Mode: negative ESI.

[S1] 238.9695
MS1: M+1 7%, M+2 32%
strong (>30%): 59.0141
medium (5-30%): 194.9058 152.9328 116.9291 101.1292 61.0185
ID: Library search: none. Candidate ion formulas, none certain: C6H7O6S2-, score 0.25. Elutes at 11.2 min. CE 40.

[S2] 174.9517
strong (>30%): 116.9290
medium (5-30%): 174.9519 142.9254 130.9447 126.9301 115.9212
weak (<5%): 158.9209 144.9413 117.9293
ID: Likely inorganic or metal-containing ion. Elutes at 11.2 min. CE 40.

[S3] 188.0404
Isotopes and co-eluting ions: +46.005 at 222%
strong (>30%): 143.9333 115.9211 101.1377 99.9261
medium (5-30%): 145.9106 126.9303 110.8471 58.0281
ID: Likely inorganic or metal-containing ion. Elutes at 11.2 min. CE 40.

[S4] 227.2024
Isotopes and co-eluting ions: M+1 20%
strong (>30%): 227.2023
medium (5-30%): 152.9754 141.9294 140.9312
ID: The ion is C14H27O2-. Elutes at 11.2 min. CE 40.

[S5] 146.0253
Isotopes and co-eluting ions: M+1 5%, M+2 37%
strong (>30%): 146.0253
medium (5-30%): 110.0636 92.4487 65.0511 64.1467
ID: Ion formula probably C8H4NO2-. This scan alone may not settle the call. Elutes at 11.2 min. CE 40.

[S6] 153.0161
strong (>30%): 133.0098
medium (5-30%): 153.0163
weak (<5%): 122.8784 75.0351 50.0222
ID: Ion formula probably C8H3F2O-. Elutes at 11.2 min. CE 40.

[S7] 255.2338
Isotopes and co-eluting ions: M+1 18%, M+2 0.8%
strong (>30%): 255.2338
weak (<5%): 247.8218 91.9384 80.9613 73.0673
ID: Ion formula probably C16H31O2-. Elutes at 11.2 min. CE 40.

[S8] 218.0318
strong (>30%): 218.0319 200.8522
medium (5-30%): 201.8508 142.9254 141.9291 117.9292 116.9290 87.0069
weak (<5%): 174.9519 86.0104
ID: Likely inorganic or metal-containing ion. Elutes at 11.2 min. CE 40.

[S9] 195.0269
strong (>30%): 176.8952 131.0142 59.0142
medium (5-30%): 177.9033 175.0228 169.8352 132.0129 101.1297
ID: Likely inorganic or metal-containing ion. This scan alone may not settle the call. The spectrum may be mixed. Elutes at 11.3 min. CE 40.

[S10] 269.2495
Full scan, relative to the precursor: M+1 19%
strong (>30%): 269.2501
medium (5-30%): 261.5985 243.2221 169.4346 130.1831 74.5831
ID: The ion is C17H33O2-. This scan alone may not settle the call. Elutes at 11.3 min. CE 40.

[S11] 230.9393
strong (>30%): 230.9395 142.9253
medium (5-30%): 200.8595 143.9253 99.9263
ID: Likely inorganic or metal-containing ion. The spectrum may be mixed. Elutes at 11.3 min. CE 40.

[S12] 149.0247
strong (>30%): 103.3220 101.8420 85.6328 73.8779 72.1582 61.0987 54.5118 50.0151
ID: Ion formula probably C8H5O3-. This scan alone may not settle the call. Much of the strong signal is not assigned to this ion. Elutes at 11.3 min. CE 40.

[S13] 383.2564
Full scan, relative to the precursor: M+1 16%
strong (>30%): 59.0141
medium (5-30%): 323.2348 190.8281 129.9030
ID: Ion formula probably C20H35N2O5-. Elutes at 11.3 min. CE 40.
Peaks: m/z 323.2348 C18H31N2O3- (loss of C2H4O2); m/z 59.0141 C2H3O2-

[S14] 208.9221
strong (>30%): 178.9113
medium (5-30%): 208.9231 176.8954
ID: Likely inorganic or metal-containing ion. This scan alone may not settle the call. The spectrum may be mixed. Elutes at 11.3 min. CE 40.

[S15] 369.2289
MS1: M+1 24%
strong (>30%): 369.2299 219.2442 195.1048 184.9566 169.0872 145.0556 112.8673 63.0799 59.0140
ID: The ion is C20H33O6-. This scan alone may not settle the call. Much of the strong signal is not assigned to this ion. Elutes at 11.3 min. CE 40.

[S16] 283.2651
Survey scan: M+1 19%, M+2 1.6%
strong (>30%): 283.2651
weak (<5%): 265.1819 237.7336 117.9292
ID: The ion is C18H35O2-. Elutes at 11.3 min. CE 40.

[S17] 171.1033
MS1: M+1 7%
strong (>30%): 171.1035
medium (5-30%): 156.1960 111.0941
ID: The ion is C9H15O3-. This scan alone may not settle the call. Elutes at 11.3 min. CE 40.

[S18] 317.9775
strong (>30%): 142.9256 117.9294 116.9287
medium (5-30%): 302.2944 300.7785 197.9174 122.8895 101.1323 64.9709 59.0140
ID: Likely inorganic or metal-containing ion. The spectrum may be mixed. Elutes at 11.3 min. CE 40.

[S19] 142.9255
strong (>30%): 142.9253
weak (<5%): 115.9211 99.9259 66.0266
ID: Ion formula probably C3BrN2-. This scan alone may not settle the call. Elutes at 11.4 min. CE 40.

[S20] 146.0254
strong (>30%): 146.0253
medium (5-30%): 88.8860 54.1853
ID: Ion formula probably C8H4NO2-. This scan alone may not settle the call. Elutes at 11.4 min. CE 40.

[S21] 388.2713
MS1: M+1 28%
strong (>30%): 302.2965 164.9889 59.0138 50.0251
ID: Ion formula probably C20H38NO6-. Elutes at 11.4 min. CE 40.
Peaks: m/z 59.0138 C2H3O2-

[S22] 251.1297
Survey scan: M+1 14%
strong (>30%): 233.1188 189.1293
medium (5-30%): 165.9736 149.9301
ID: C14H19O4-; most likely C14H20O4 as [M-H]-. No structure assigned. Elutes at 11.4 min. CE 40.
Peaks: m/z 233.1188 C14H17O3- (loss of H2O); m/z 189.1293 C13H17O- (loss of CH2O3)

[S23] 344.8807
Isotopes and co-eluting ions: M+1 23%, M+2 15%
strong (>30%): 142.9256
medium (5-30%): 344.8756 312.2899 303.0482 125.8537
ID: Likely inorganic or metal-containing ion. Elutes at 11.4 min. CE 40.

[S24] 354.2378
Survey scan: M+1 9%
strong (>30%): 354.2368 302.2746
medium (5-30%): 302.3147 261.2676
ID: The ion is C20H33O5-. The selected precursor is its M+1 isotope peak. Elutes at 11.5 min. CE 40.

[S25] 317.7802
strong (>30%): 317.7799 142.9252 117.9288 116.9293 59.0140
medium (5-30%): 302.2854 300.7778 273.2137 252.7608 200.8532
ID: Likely inorganic or metal-containing ion. The spectrum may be mixed. Elutes at 11.5 min. CE 40.

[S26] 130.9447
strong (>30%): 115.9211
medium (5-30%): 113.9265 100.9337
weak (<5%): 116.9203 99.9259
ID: Likely inorganic or metal-containing ion. Elutes at 11.5 min. CE 40.

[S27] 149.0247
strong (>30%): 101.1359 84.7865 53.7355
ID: Ion formula probably C8H5O3-. This scan alone may not settle the call. Much of the strong signal is not assigned to this ion. Elutes at 11.5 min. CE 40.

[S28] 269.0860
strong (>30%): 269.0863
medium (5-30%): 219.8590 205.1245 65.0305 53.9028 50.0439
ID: Ion formula probably C13H17O4S-. This scan alone may not settle the call. The spectrum may be mixed. Elutes at 11.5 min. CE 40.

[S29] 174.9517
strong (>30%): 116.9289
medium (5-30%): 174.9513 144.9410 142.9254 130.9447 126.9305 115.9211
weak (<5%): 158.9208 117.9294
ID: Likely inorganic or metal-containing ion. Elutes at 11.5 min. CE 40.

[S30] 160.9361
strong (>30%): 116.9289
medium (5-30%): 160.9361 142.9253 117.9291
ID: Likely inorganic or metal-containing ion. Elutes at 11.5 min. CE 40.

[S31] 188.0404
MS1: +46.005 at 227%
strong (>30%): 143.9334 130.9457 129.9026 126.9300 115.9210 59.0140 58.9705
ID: Likely inorganic or metal-containing ion. Elutes at 11.5 min. CE 40.

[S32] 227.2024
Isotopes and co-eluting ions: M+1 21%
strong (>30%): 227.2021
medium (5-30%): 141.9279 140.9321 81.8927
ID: The ion is C14H27O2-. Elutes at 11.5 min. CE 40.

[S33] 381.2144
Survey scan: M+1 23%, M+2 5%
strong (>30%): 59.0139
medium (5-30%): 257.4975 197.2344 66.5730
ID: Ion formula probably C17H33O9-. This scan alone may not settle the call. Elutes at 11.5 min. CE 40.
Peaks: m/z 59.0139 C2H3O2-

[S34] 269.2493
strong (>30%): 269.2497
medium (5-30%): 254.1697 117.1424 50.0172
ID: Ion formula probably C17H33O2-. The spectrum may be mixed. Elutes at 11.5 min. CE 40.

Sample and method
Organism or sample type: Mus musculus
MS platform: Thermo Q Exactive HF hybrid Orbitrap
Genotype: Shank3b knockout
Material: anterior cingulate cortex
Sample metadata: sample source: Anterior Cingulate Cortex; chromatography: Reversed phase; Thermo Hypersil GOLD aQ (100 x 2.1mm,1.9um); treatment: KO
Dataset: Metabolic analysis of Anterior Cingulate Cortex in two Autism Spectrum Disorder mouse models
